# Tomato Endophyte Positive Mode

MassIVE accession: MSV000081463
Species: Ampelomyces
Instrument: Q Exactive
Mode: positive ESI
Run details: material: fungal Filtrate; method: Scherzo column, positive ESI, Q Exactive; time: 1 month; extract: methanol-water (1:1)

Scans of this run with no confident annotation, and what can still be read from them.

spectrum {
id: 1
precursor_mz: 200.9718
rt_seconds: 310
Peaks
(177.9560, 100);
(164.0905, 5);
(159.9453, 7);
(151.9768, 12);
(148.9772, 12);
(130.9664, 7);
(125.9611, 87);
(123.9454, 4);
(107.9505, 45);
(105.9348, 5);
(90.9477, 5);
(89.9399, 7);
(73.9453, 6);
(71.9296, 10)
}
Reads as inorganic or metal-containing ion. (p = 0.80)

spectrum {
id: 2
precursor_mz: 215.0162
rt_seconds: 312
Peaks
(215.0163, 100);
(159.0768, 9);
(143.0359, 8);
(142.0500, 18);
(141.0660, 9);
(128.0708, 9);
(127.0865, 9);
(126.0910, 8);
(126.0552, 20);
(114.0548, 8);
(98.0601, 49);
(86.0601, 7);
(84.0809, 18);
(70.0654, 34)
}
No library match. Formula: undetermined.

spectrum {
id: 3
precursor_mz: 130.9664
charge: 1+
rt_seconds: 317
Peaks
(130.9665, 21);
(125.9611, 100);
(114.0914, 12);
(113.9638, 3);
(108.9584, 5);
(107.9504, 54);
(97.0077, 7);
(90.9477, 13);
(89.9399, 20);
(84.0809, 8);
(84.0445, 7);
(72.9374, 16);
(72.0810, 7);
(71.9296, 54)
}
Reads as inorganic or metal-containing ion. (p = 0.80)
